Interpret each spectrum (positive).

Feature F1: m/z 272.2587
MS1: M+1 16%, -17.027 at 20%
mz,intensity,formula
272.2588,100,C16H34NO2+ precursor
104.0711,21,C4H10NO2+
58.0660,8,C3H8N+
57.0707,5,C4H9+
90.9772,4,
71.0863,3,C5H11+
85.1018,3,C6H13+
96.9623,2,
90.0555,2,C3H8NO2+
96.9658,2,
81.0705,1,C6H9+
237.1849,1,
212.1651,1,
95.0861,1,C7H11+
What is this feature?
Tentatively 2-(Dodecyldimethylammonio)acetate, CCCCCCCCCCCC[N+](C)(C)CC(=O)[O-] or a related isomer (C16H33NO2, [M+H]+). Class: Carboxylic acids and derivatives. RT 910 s. Collision energy 27.5.
Candidates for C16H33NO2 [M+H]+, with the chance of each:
2-(Dodecyldimethylammonio)acetate, CCCCCCCCCCCC[N+](C)(C)CC(=O)[O-] (70%)
none of these (30%)

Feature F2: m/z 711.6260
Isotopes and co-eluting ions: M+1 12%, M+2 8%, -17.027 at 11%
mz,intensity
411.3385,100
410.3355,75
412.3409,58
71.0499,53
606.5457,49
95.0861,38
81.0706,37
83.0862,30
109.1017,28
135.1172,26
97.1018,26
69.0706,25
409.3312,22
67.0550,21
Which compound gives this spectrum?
Ion formula probably C42H83N2O6+. This ion alone may not settle the call. RT 914 s. Collision energy 27.5.

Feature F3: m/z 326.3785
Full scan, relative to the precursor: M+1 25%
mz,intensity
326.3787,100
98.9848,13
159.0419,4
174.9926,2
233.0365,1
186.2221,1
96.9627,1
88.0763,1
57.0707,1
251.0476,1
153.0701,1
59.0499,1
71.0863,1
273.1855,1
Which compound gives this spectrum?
Ion formula probably C22H48N+. RT 914 s. Collision energy 27.5.

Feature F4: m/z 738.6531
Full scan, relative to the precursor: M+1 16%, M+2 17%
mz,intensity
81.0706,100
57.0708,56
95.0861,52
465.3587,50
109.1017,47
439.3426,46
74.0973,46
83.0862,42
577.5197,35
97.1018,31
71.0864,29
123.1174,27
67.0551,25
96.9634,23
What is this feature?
By mass alone: 109.1017 C8H13+, 97.1018 C7H13+, 95.0861 C7H11+, 83.0862 C6H11+, 81.0706 C6H9+, 74.0973 C4H12N+, 71.0864 C5H11+, 67.0551 C5H7+, 57.0708 C4H9+. Formula: undetermined. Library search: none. RT 915 s. Collision energy 27.5.

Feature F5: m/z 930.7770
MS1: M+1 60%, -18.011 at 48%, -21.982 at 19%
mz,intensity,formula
95.0862,100,C7H11+
81.0706,94,C6H9+
67.0551,77,C5H7+
109.1018,62,C8H13+
121.1017,52,
135.1172,49,
107.0861,45,C8H11+
69.0707,45,C5H9+
83.0863,43,C6H11+
93.0706,41,C7H9+
149.1329,34,
277.2166,33,C18H29O2+
601.5204,33,C39H69O4+
97.1018,32,C7H13+
What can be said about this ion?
Ion C57H104NO8+, likely [M+NH4]+ of C57H100O8; structure open. RT 915 s. Collision energy 27.5.

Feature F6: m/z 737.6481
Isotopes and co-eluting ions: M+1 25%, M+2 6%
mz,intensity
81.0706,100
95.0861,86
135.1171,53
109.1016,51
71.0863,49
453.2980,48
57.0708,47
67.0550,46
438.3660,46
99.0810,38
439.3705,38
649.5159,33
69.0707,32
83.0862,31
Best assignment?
By mass alone: 109.1016 C8H13+, 99.0810 C6H11O+, 95.0861 C7H11+, 83.0862 C6H11+, 81.0706 C6H9+, 71.0863 C5H11+, 69.0707 C5H9+, 67.0550 C5H7+. Ranked ion formulas (unconfirmed): C49H85O4+ 0.21. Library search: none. RT 917 s. Collision energy 27.5.

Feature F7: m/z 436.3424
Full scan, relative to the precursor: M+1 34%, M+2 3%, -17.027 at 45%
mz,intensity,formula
149.0237,100,C8H5O3+
71.0863,55,C5H11+
232.9081,46,
164.9209,36,
167.0342,34,C8H7O4+
96.9224,33,
209.0813,24,C11H13O4+
96.9627,18,
57.0708,18,C4H9+
99.0810,16,C6H11O+
191.0707,12,C11H11O3+
89.0604,12,
81.0706,11,C6H9+
95.0862,10,C7H11+
Annotation?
Tentatively Diisononyl phthalate, CC(C)CCCCCCOC(=O)c1ccccc1C(=O)OCCCCCCC(C)C or a related isomer (C26H42O4, [M+NH4]+). Class: Benzene and substituted derivatives. RT 918 s. Collision energy 27.5.
Candidates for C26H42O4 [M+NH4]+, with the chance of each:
Diisononyl phthalate, CC(C)CCCCCCOC(=O)c1ccccc1C(=O)OCCCCCCC(C)C (26%)
3-O-pentadecyl 1-O-propyl benzene-1,3-dicarboxylate, CCCCCCCCCCCCCCCOC(=O)c1cccc(C(=O)OCCC)c1 (3%)
Dinonyl phthalate, CCCCCCCCCOC(=O)c1ccccc1C(=O)OCCCCCCCCC (3%)
Octyl decyl phthalate, CCCCCCCCCCOC(=O)c1ccccc1C(=O)OCCCCCCCC (3%)
none of these (65%)

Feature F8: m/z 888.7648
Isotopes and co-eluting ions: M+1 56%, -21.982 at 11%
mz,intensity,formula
601.5203,100,C39H69O4+
95.0862,80,C7H11+
589.4834,60,
81.0706,60,C6H9+
591.4995,57,C37H67O5+
109.1017,52,C8H13+
67.0551,40,C5H7+
135.1172,39,
83.0862,39,C6H11+
121.1017,37,
123.1172,33,
69.0707,32,C5H9+
97.1018,32,C7H13+
271.2274,27,C16H31O3+
Identity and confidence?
Ion formula probably C55H102NO7+. RT 918 s. Collision energy 27.5.

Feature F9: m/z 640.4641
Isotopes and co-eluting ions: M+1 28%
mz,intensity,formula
135.1172,100,
133.0863,61,C6H13O3+
89.0604,59,C4H9O2+
121.1016,23,
95.0862,20,C7H11+
191.1799,20,C14H23+
107.0861,19,C8H11+
341.3057,18,C21H41O3+
83.0862,16,C6H11+
177.1127,14,C8H17O4+
109.1018,13,C8H13+
339.2898,13,
149.1327,13,
69.0707,12,C5H9+
Identity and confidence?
Ion formula probably C32H66NO11+. This spectrum alone may not be enough to confirm it. RT 918 s. Collision energy 27.5.

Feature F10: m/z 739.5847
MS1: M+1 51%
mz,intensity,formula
739.5861,100,C45H80NaO6+ precursor
437.3637,12,
81.0706,10,C6H9+
95.0862,10,C7H11+
511.3767,10,C31H52NaO4+
459.3457,9,C27H48NaO4+
135.1172,8,
489.3952,8,
67.0551,7,C5H7+
547.4733,7,
569.4552,7,C35H62NaO4+
109.1017,7,C8H13+
71.0864,5,C5H11+
435.3481,5,
What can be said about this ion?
Ion formula probably C45H80NaO6+. RT 919 s. Collision energy 27.5.

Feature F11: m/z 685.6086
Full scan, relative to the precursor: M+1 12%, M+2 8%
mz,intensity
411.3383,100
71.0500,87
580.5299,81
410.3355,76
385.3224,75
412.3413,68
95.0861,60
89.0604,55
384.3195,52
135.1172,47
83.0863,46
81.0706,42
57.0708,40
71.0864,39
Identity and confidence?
By mass alone: 95.0861 C7H11+, 89.0604 C4H9O2+, 83.0863 C6H11+, 81.0706 C6H9+, 71.0864 C5H11+, 71.0500 C4H7O+, 57.0708 C4H9+. Possible markers: 89.0604 (polyethylene glycol unit). Formula: undetermined. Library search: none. RT 919 s. Collision energy 27.5.

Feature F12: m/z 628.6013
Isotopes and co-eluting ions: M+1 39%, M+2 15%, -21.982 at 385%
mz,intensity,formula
628.6015,100,C40H79NNaO2+ precursor
313.2743,9,
89.0604,4,
95.0861,4,C7H11+
81.0706,3,C6H9+
133.0862,3,
57.0708,3,C4H9+
337.2745,3,
109.1017,3,C8H13+
355.2852,3,
357.1472,2,
85.1019,2,C6H13+
83.0863,2,C6H11+
69.0706,2,C5H9+
Annotation?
Ion formula C40H79NNaO2+; adduct and structure open. Class: Sphingolipids. This ion alone may not settle the call. RT 920 s. Collision energy 27.5.

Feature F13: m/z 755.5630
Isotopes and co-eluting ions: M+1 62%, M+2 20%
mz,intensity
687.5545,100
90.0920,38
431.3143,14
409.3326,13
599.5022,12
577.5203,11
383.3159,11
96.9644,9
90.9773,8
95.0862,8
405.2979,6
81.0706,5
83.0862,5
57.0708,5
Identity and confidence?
Ion formula probably C45H80KO6+. This ion alone may not settle the call. RT 920 s. Collision energy 27.5.

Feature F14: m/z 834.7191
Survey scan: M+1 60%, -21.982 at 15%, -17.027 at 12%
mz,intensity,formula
95.0861,100,C7H11+
81.0706,83,C6H9+
109.1017,81,C8H13+
521.4575,70,C33H61O4+
135.1172,54,
71.0863,51,C5H11+
83.0862,51,C6H11+
67.0551,45,C5H7+
561.4525,44,C35H61O5+
123.1172,43,
535.4369,43,C33H59O5+
69.0707,40,C5H9+
589.4830,39,
97.1018,38,C7H13+
Identity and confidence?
Ion formula probably C51H96NO7+. RT 921 s. Collision energy 27.5.

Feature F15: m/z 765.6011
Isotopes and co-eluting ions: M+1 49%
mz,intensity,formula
765.6013,100,C47H82NaO6+ precursor
81.0706,11,C6H9+
95.0861,10,C7H11+
485.3612,10,C29H50NaO4+
465.3945,10,C27H54NaO4+
109.1017,9,C8H13+
463.3790,9,
487.3763,8,
67.0551,8,C5H7+
511.3771,8,C31H52NaO4+
135.1172,7,
483.3458,7,C29H48NaO4+
621.4856,7,
83.0862,7,C6H11+
What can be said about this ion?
Ion formula probably C47H82NaO6+. RT 922 s. Collision energy 27.5.

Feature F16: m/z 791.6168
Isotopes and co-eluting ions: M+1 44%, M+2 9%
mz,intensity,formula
791.6168,100,C49H84NaO6+ precursor
511.3770,21,C31H52NaO4+
489.3947,19,
619.4700,11,
81.0706,11,C6H9+
513.3929,10,C31H54NaO4+
95.0861,9,C7H11+
491.4107,9,
67.0550,9,C5H7+
621.4871,7,C39H66NaO4+
135.1171,7,
599.5045,7,
597.4888,7,
109.1018,5,C8H13+
What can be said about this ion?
Ion formula probably C49H84NaO6+. RT 925 s. Collision energy 27.5.

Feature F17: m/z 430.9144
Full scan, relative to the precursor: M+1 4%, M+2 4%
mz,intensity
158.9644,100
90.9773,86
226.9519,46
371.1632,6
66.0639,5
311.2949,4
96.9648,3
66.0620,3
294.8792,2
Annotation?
Likely salt cluster ion: C6H6O12Na7+. RT 925 s. Collision energy 27.5.

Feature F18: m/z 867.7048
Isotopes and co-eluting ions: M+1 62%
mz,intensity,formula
867.7056,100,C53H96NaO7+ precursor
293.2093,20,C16H30NaO3+
611.4657,18,C37H64NaO5+
587.4655,13,C35H64NaO5+
585.4506,8,C35H62NaO5+
639.4955,5,
613.4812,4,C37H66NaO5+
319.2252,4,C18H32NaO3+
95.0862,4,C7H11+
83.0862,3,C6H11+
109.1018,3,C8H13+
81.0706,3,C6H9+
575.5055,2,
321.2408,2,C18H34NaO3+
Best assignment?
Ion formula probably C53H96NaO7+. RT 926 s. Collision energy 27.5.

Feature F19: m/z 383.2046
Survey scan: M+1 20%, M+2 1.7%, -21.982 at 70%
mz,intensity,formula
383.2047,100,C18H32NaO7+ precursor
327.1419,16,C14H24NaO7+
71.0499,13,C4H7O+
71.0863,9,C5H11+
57.0708,8,C4H9+
267.1207,7,C12H20NaO5+
95.0861,7,C7H11+
89.0604,6,C4H9O2+
85.1019,6,C6H13+
81.0705,5,C6H9+
281.1364,5,C13H22NaO5+
83.0862,4,C6H11+
109.1017,3,C8H13+
97.1017,2,C7H13+
Identity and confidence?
[M+Na]+ of C18H32O7; best candidate, uncertain: Tributyl citrate, CCCCOC(=O)CC(O)(CC(=O)OCCCC)C(=O)OCCCC. Class: Carboxylic acids and derivatives. RT 927 s. Collision energy 27.5.
Candidates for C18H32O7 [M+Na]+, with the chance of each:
Tributyl citrate, CCCCOC(=O)CC(O)(CC(=O)OCCCC)C(=O)OCCCC (51%)
tris(2-methylpropyl) 2-hydroxypropane-1,2,3-tricarboxylate, CC(C)COC(=O)CC(O)(CC(=O)OCC(C)C)C(=O)OCC(C)C (14%)
none of these (35%)

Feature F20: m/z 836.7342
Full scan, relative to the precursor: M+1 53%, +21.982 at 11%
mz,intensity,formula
95.0862,100,C7H11+
81.0706,96,C6H9+
109.1017,67,C8H13+
521.4578,53,C33H61O4+
67.0551,50,C5H7+
71.0864,50,C5H11+
83.0863,48,C6H11+
549.4888,44,C35H65O4+
121.1016,41,
135.1171,39,
97.1018,38,C7H13+
491.4110,38,C31H55O4+
69.0707,35,C5H9+
123.1172,34,
Best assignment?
Ion formula probably C51H98NO7+. RT 929 s. Collision energy 27.5.

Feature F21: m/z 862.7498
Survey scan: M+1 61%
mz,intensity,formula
95.0862,100,C7H11+
575.5046,90,C37H67O4+
81.0706,76,C6H9+
109.1017,66,C8H13+
83.0863,56,C6H11+
121.1016,49,
97.1018,48,C7H13+
549.4888,44,C35H65O4+
67.0551,43,C5H7+
589.4828,42,
135.1172,41,
69.0707,39,C5H9+
123.1172,36,
563.4671,35,
What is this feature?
Ion formula probably C53H100NO7+. RT 930 s. Collision energy 27.5.

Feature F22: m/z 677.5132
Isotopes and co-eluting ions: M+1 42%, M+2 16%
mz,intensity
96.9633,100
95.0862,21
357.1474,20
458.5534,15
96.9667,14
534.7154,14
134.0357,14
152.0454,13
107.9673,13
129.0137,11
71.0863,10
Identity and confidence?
Ion formula C39H74KO6+; adduct and structure open. This ion alone may not settle the call. Some main peaks are unassigned, so the spectrum may be mixed. RT 931 s. Collision energy 27.5.

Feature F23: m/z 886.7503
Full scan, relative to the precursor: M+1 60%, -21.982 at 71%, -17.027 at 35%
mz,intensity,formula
95.0861,100,C7H11+
81.0706,91,C6H9+
135.1171,82,
601.5202,75,C39H69O4+
573.4890,69,C37H65O4+
99.0810,64,C6H11O+
589.4843,61,C37H65O5+
109.1017,59,C8H13+
587.4678,58,C37H63O5+
67.0550,53,C5H7+
71.0863,53,C5H11+
613.4838,42,C39H65O5+
575.5039,42,
121.1016,41,
Which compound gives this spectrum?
Ion formula probably C55H100NO7+. RT 932 s. Collision energy 27.5.

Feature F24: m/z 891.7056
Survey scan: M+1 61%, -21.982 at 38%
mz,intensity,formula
891.7061,100,C55H96NaO7+ precursor
319.2249,18,C18H32NaO3+
291.1936,16,C16H28NaO3+
635.4657,13,C39H64NaO5+
611.4658,13,C37H64NaO5+
609.4500,12,C37H62NaO5+
317.2092,9,C18H30NaO3+
613.4812,9,C37H66NaO5+
95.0861,7,C7H11+
81.0706,6,C6H9+
109.1017,5,C8H13+
67.0551,5,C5H7+
637.4806,5,
83.0863,5,C6H11+
Annotation?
Ion formula probably C55H96NaO7+. RT 932 s. Collision energy 27.5.

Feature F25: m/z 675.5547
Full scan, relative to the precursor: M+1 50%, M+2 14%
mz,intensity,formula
675.5551,100,C40H76NaO6+ precursor
397.3322,13,
71.0863,13,C5H11+
95.0861,11,C7H11+
537.4894,10,
411.3463,10,C23H48NaO4+
109.1018,10,C8H13+
81.0706,10,C6H9+
559.4686,9,
57.0708,9,C4H9+
419.3152,8,C24H44NaO4+
447.3462,7,C26H48NaO4+
433.3309,7,C25H46NaO4+
453.3951,7,
Identity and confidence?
Ion formula probably C40H76NaO6+. RT 934 s. Collision energy 27.5.

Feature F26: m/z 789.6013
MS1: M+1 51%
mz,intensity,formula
789.6021,100,C49H82NaO6+ precursor
439.3792,25,
533.3617,20,C33H50NaO4+
57.0708,17,C4H9+
645.4860,17,
351.2301,14,C22H32NaO2+
461.3611,13,C27H50NaO4+
511.3801,10,
127.1121,10,C8H15O+
65.9238,9,
95.0862,8,C7H11+
109.1017,8,C8H13+
623.5048,8,
81.0706,6,C6H9+
Identity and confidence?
Ion formula probably C49H82NaO6+. RT 935 s. Collision energy 27.5.

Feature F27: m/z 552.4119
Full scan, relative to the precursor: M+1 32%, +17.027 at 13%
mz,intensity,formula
135.1172,100,
57.0708,73,C4H9+
71.0863,73,C5H11+
95.0862,69,C7H11+
133.0863,57,C6H13O3+
89.0604,52,C4H9O2+
85.1019,50,C6H13+
81.0706,39,C6H9+
83.0863,39,C6H11+
109.1017,37,C8H13+
69.0707,26,C5H9+
191.1797,25,C14H23+
97.1019,23,C7H13+
121.1017,21,
Annotation?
Ion formula probably C28H58NO9+. This spectrum alone may not be enough to confirm it. RT 937 s. Collision energy 27.5.

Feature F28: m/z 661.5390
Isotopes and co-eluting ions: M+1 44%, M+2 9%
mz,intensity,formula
661.5389,100,C39H74NaO6+ precursor
383.3161,51,C21H44NaO4+
405.2983,31,C23H42NaO4+
551.5045,30,
573.4862,16,C35H66NaO4+
71.0863,12,C5H11+
71.0499,11,C4H7O+
95.0861,11,C7H11+
57.0708,10,C4H9+
85.1019,9,C6H13+
109.1017,7,C8H13+
83.0862,7,C6H11+
239.2374,6,C16H31O+
89.0604,6,
Identity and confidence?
Ion C39H74NaO6+, likely [M+Na]+ of C39H74O6; structure open. Class: Glycerolipids. RT 938 s. Collision energy 27.5.

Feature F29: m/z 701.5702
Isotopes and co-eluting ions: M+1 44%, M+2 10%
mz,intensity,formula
701.5703,100,C42H78NaO6+ precursor
591.5361,12,
397.3321,10,
431.3146,10,C25H44NaO4+
95.0862,9,C7H11+
409.3325,9,
613.5175,8,
109.1018,6,C8H13+
419.3139,6,C24H44NaO4+
97.1018,6,C7H13+
81.0706,5,C6H9+
57.0708,5,C4H9+
83.0862,5,C6H11+
71.0863,4,C5H11+
What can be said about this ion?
Ion C42H78NaO6+, likely [M+Na]+ of C42H78O6; structure open. Class: Glycerolipids. RT 938 s. Collision energy 27.5.

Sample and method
Sample origin: Homo sapiens
Mass spectrometer: Thermo Q Exactive Orbitrap
Preparation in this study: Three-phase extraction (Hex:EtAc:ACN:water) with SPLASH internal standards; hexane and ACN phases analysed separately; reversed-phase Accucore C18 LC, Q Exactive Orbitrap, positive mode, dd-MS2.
Extract: hexane phase (neutral lipids)
Material: adipose tissue
Clinical group: healthy
Run details: sample source: Abdominal WAT; extraction phase: HEX
Study: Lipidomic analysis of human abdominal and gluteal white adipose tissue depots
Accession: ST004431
